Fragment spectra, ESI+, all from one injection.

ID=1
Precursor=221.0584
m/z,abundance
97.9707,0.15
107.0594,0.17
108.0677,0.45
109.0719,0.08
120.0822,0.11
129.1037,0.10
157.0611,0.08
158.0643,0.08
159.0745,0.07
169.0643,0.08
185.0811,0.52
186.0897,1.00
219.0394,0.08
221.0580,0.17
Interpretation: Ion C10H10ClN4+, likely [M+H]+ of C10H9ClN4; structure open. Observed at 0.5 min.
Assigned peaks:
- 107.0594 = C6H7N2+ (loss of C4H3ClN2)
- 185.0811 = C10H9N4+ (loss of HCl)
- 221.0580 = C10H10ClN4+ precursor

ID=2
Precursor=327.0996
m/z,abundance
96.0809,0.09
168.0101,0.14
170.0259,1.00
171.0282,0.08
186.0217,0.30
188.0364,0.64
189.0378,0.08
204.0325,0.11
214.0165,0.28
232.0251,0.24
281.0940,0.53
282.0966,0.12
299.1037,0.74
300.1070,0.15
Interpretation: Neutral losses: CO to 299.1037, CH2O2 to 281.0940. Formula candidates: C14H19N2O5S+, score 0.76. The first would be C14H18N2O5S as [M+H]+. If C14H19N2O5S+: assigned ions: 299.1037 C13H19N2O4S+, 281.0940 C13H17N2O3S+, 232.0251 C8H10NO5S+, 214.0165 C8H8NO4S+, 204.0325 C7H10NO4S+, 188.0364 C7H10NO3S+, 186.0217 C7H8NO3S+, 170.0259 C7H8NO2S+, 168.0101 C7H6NO2S+, 96.0809 C6H10N+. Observed at 0.9 min.

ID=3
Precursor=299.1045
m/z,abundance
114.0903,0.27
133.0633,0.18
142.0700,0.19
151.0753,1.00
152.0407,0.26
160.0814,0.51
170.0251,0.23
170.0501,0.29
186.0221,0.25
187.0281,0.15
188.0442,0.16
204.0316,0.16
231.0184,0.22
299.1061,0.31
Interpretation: Not annotated. Observed at 1.0 min.

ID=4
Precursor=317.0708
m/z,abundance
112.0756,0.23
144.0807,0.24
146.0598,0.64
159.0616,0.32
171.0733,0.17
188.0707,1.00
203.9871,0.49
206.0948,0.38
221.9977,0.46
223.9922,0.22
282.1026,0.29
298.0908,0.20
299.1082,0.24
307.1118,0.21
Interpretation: Small ions: 144.0807 C10H10N+. Observed at 1.0 min.

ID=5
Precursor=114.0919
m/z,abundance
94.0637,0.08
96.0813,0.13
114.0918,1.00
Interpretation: Ion C6H12NO+, likely [M+H]+ of C6H11NO; structure open. This scan alone may not settle the call. Observed at 1.4 min.
Assigned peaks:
- 96.0813 = C6H10N+ (loss of H2O)
- 114.0918 = C6H12NO+ precursor

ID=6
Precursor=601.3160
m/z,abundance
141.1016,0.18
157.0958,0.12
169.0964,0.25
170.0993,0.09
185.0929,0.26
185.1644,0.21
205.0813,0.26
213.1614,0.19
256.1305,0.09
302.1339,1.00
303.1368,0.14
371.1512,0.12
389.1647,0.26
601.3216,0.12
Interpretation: Ion C26H45N6O10+, likely [M+H]+ of C26H44N6O10; structure open. Class: Polypeptides. Observed at 2.1 min.
Assigned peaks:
- 141.1016 = C7H13N2O+
- 169.0964 = C8H13N2O2+
- 185.0929 = C8H13N2O3+
- 185.1644 = C10H21N2O+
- 213.1614 = C11H21N2O2+
- 302.1339 = C12H20N3O6+
- 371.1512 = C10H23N6O9+
- 601.3216 = C26H45N6O10+ precursor

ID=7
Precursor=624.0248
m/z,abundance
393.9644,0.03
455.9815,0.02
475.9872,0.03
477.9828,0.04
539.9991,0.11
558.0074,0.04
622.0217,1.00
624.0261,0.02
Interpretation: Likely inorganic or metal-containing ion. This scan alone may not settle the call. Observed at 2.9 min.

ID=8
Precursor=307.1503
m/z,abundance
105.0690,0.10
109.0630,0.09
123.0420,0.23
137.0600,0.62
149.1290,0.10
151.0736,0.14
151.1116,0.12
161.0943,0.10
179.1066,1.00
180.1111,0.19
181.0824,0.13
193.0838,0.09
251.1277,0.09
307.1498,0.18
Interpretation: Ion formula probably C15H24NaO5+. This scan alone may not settle the call. Observed at 3.5 min.
Assigned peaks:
- 105.0690 = C8H9+
- 109.0630 = C5H10NaO+ (loss of C10H14O4)
- 123.0420 = C5H8NaO2+ (loss of C10H16O3)
- 137.0600 = C8H9O2+ (loss of C7H15NaO3)
- 151.0736 = C7H12NaO2+ (loss of C8H12O3)
- 151.1116 = C10H15O+ (loss of C5H9NaO4)
- 161.0943 = C9H14NaO+ (loss of C6H10O4)
- 179.1066 = C11H15O2+ (loss of C4H9NaO3)
- 181.0824 = C8H14NaO3+ (loss of C7H10O2)
- 193.0838 = C9H14NaO3+ (loss of C6H10O2)
- 251.1277 = C14H19O4+ (loss of CH5NaO)
- 307.1498 = C15H24NaO5+ precursor

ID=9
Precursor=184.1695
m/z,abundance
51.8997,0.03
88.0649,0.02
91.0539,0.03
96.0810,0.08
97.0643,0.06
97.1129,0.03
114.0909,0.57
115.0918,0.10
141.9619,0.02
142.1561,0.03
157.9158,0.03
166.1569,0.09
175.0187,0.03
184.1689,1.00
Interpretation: Ion C11H22NO+, likely [M+H]+ of C11H21NO; structure open. Observed at 3.8 min.
Assigned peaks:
- 91.0539 = C7H7+ (loss of C4H15NO)
- 96.0810 = C6H10N+ (loss of C5H12O)
- 97.0643 = C6H9O+ (loss of C5H13N)
- 114.0909 = C6H12NO+ (loss of C5H10)
- 184.1689 = C11H22NO+ precursor

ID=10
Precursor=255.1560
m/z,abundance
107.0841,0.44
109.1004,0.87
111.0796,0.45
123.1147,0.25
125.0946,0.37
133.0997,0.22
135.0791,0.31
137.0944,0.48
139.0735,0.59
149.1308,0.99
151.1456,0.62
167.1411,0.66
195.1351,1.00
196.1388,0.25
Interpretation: Ion formula probably C14H23O4+. This scan alone may not settle the call. Much of the strong signal is not assigned to this ion. Observed at 4.0 min.

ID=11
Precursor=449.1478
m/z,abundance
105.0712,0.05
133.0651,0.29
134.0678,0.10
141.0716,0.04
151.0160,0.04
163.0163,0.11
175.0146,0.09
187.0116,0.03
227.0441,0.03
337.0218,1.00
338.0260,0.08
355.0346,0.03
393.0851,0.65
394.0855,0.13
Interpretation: Ion formula probably C19H31O8P2+. This scan alone may not settle the call. Observed at 4.1 min.
Chance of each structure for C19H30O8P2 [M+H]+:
- 0.32 CC(C)(C)c1ccc(OP2(=O)OCC3(COP(=O)(O)OC3)CO2)c(C(C)(C)C)c1
- 0.68 not listed
Assigned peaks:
- 105.0712 = C8H9+
- 133.0651 = C9H9O+
- 175.0146 = C6H8O4P+
- 337.0218 = C11H15O8P2+ (loss of C8H16)
- 393.0851 = C15H23O8P2+ (loss of C4H8)

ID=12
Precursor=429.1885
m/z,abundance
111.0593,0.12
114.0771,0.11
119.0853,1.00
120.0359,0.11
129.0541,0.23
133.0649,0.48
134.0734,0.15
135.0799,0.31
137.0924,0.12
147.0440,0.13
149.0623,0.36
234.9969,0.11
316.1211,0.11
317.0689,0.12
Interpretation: Ion formula C24H29O7+; adduct and structure open. This scan alone may not settle the call. Observed at 4.1 min.
Assigned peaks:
- 119.0853 = C9H11+
- 129.0541 = C6H9O3+
- 133.0649 = C9H9O+
- 135.0799 = C9H11O+
- 147.0440 = C9H7O2+

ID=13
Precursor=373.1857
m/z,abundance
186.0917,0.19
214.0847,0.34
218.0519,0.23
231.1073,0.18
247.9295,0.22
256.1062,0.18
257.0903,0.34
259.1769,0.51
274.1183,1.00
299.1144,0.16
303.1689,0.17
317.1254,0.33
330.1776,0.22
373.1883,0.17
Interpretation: Reads as calcium adduct ion (CaC15H31N3O5+). Observed at 4.1 min.

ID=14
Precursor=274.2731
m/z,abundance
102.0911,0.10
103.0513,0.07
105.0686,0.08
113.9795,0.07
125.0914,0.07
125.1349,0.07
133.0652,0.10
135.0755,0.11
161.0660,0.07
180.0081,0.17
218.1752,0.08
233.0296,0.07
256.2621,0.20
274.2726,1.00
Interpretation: Ion formula probably C16H36NO2+. Observed at 4.1 min.

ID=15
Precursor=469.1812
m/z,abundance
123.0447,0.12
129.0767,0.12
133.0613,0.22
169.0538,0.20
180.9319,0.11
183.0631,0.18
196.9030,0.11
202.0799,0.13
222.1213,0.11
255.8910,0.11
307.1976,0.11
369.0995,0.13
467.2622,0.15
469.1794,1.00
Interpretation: Ion formula probably C24H30NaO8+. This scan alone may not settle the call. Observed at 4.2 min.

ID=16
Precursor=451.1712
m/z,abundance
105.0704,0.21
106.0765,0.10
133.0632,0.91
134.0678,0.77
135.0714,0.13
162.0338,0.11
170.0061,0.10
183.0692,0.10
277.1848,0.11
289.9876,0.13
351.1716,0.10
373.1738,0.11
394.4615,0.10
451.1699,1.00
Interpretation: Ion formula C24H28NaO7+; adduct and structure open. This ion alone may not settle the call. Observed at 4.2 min.

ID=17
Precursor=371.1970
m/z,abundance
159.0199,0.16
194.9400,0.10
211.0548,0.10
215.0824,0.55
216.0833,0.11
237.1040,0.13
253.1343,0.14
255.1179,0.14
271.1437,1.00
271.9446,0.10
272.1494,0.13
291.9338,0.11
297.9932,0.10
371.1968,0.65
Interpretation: Ion formula probably C21H27N2O4+. This scan alone may not settle the call. Observed at 4.2 min.
Assigned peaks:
- 215.0824 = C12H11N2O2+ (loss of C9H16O2)
- 237.1040 = C15H13N2O+ (loss of C6H14O3)
- 253.1343 = C16H17N2O+ (loss of C5H10O3)
- 255.1179 = C20H15+ (loss of CH12N2O4)
- 271.1437 = C16H19N2O2+ (loss of C5H8O2)
- 371.1968 = C21H27N2O4+ precursor

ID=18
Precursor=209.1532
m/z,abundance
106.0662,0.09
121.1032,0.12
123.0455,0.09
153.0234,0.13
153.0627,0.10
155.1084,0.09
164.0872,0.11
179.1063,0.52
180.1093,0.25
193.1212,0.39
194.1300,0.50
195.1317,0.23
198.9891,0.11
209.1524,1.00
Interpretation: Ion formula probably C13H21O2+. Observed at 4.3 min.

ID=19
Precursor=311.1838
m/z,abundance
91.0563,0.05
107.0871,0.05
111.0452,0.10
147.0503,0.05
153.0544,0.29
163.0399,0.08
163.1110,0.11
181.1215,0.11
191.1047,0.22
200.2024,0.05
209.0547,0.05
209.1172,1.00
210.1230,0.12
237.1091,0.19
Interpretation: Ion formula probably C17H27O5+. Observed at 4.4 min.
Assigned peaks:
- 111.0452 = C6H7O2+
- 153.0544 = C8H9O3+ (loss of C9H18O2)
- 163.0399 = C9H7O3+ (loss of C8H20O2)
- 163.1110 = C11H15O+ (loss of C6H12O4)
- 181.1215 = C11H17O2+ (loss of C6H10O3)
- 191.1047 = C12H15O2+ (loss of C5H12O3)
- 209.1172 = C12H17O3+ (loss of C5H10O2)

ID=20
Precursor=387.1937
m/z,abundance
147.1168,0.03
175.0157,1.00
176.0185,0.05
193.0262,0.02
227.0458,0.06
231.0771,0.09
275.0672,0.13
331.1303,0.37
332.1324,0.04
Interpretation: Ion formula probably C19H32O6P+. Observed at 4.8 min.
Chance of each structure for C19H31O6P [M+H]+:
- 0.18 CC(C)(C)c1ccc(OP2(=O)OCC(CO)(CO)CO2)c(C(C)(C)C)c1 (in silico)
- 0.82 not listed
Assigned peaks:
- 175.0157 = C6H8O4P+
- 227.0458 = C10H12O4P+ (loss of C9H20O2)
- 231.0771 = C10H16O4P+ (loss of C9H16O2)
- 275.0672 = C11H16O6P+ (loss of C8H16)
- 331.1303 = C15H24O6P+ (loss of C4H8)

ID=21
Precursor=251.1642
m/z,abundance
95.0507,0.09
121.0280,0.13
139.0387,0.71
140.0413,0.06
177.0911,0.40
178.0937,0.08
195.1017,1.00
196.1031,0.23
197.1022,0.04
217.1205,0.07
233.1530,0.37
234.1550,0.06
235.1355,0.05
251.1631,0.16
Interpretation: [M+H]+ of C15H22O3, probably 3,5-Di-Tert-Butyl-4-Hydroxybenzoic Acid, CC(C)(C)c1cc(C(=O)O)cc(C(C)(C)C)c1O. Class: Benzene and substituted derivatives. Observed at 5.1 min.
Chance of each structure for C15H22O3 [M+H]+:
- 0.71 3,5-Di-Tert-Butyl-4-Hydroxybenzoic Acid, CC(C)(C)c1cc(C(=O)O)cc(C(C)(C)C)c1O
- 0.29 not listed
Assigned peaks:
- 121.0280 = C7H5O2+ (loss of C8H18O)
- 139.0387 = C7H7O3+ (loss of C8H16)
- 177.0911 = C11H13O2+ (loss of C4H10O)
- 195.1017 = C11H15O3+ (piece *c1cc(C(=O)O)cc(C(C)(C)C)c1O)
- 217.1205 = C14H17O2+ (loss of CH6O)
- 233.1530 = C15H21O2+ (loss of H2O)
- 251.1631 = C15H23O3+ precursor

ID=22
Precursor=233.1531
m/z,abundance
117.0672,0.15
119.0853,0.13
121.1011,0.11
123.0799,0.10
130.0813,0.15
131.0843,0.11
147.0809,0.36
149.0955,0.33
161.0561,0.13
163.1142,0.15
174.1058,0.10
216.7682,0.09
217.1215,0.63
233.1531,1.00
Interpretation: Ion formula C15H21O2+; adduct and structure open. Observed at 5.1 min.

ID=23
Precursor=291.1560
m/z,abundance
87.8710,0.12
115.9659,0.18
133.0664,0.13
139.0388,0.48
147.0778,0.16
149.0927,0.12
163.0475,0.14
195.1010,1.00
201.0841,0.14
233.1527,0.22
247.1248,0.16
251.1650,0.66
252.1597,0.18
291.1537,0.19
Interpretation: Ion formula probably C15H24NaO4+. This scan alone may not settle the call. Observed at 5.1 min.
Assigned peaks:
- 139.0388 = C7H7O3+ (loss of C8H17NaO)
- 147.0778 = C8H12NaO+ (loss of C7H12O3)
- 149.0927 = C8H14NaO+ (loss of C7H10O3)
- 195.1010 = C11H15O3+ (loss of C4H9NaO)
- 251.1650 = C15H23O3+ (loss of HNaO)
- 291.1537 = C15H24NaO4+ precursor

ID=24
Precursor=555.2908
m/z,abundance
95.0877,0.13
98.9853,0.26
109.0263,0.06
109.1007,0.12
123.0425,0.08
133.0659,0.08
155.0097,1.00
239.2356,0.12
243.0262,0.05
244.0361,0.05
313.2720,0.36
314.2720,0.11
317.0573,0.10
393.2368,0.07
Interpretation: A weak lead: LPI 16:0, C25H49O12P, [M+H-H2O]+. Observed at 5.6 min.
Assigned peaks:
- 98.9853 = H4O4P+
- 109.1007 = C8H13+
- 123.0425 = C7H7O2+
- 133.0659 = C9H9O+
- 155.0097 = C3H8O5P+
- 239.2356 = C16H31O+
- 313.2720 = C19H37O3+
- 393.2368 = C19H38O6P+ (loss of C6H10O5)

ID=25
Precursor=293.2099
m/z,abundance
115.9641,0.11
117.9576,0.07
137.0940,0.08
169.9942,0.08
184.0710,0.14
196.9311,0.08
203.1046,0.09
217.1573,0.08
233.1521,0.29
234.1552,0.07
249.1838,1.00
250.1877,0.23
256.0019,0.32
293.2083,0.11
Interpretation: Ion formula probably C18H29O3+. This scan alone may not settle the call. Observed at 5.7 min.
Assigned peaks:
- 217.1573 = C15H21O+ (loss of C3H8O2)
- 233.1521 = C15H21O2+ (loss of C3H8O)
- 249.1838 = C16H25O2+ (loss of C2H4O)
- 293.2083 = C18H29O3+ precursor

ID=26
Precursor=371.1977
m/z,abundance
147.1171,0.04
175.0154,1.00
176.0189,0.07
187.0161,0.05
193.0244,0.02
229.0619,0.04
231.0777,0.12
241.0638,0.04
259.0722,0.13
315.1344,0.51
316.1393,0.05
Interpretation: Ion C19H32O5P+, likely [M+H]+ of C19H31O5P; structure open. Observed at 5.8 min.
Chance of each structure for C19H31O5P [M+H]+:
- 0.15 CC1(CO)COP(=O)(Oc2ccc(C(C)(C)C)cc2C(C)(C)C)OC1 (in silico)
- 0.85 not listed
Assigned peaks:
- 175.0154 = C6H8O4P+ (loss of C13H24O)
- 231.0777 = C10H16O4P+ (loss of C9H16O)
- 259.0722 = C11H16O5P+ (loss of C8H16)
- 315.1344 = C15H24O5P+ (loss of C4H8)

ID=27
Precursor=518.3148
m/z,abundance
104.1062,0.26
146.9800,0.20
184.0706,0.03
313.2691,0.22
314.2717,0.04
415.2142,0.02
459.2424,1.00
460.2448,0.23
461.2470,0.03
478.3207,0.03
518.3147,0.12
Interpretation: Ion formula probably C24H50NNaO7P+. This scan alone may not settle the call. Observed at 5.9 min.

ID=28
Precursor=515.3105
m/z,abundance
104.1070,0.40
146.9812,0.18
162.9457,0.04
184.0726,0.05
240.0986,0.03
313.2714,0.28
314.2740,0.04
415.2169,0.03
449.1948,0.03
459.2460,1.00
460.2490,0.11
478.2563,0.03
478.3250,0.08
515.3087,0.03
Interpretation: Neutral losses: C4H8 to 459.2460. Small ions: 104.1070 C5H14NO+. Possible markers: 104.1070 (choline). Observed at 5.9 min.

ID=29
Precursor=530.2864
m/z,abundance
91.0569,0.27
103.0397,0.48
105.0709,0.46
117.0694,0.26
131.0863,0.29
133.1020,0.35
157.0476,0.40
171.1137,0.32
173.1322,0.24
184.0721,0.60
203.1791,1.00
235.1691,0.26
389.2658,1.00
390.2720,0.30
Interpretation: Ion formula probably C26H45NO8P+. Observed at 6.0 min.
Assigned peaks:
- 103.0397 = C4H7O3+
- 105.0709 = C8H9+
- 117.0694 = C9H9+
- 131.0863 = C10H11+
- 133.1020 = C10H13+
- 173.1322 = C13H17+
- 184.0721 = C5H15NO4P+
- 203.1791 = C15H23+
- 235.1691 = C15H23O2+
- 389.2658 = C24H37O4+ (loss of C2H8NO4P)

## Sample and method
Sample origin: Homo sapiens
MS platform: maXis
Preparation in this study: 2013 protocol into aqueous and organic fractions; UPLC-QTOF MS on a maXis instrument.
Method: organic extract, maXis
Material: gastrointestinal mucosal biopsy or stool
Dataset: Human dataset
Tags: Human, Gastrointestinal tract
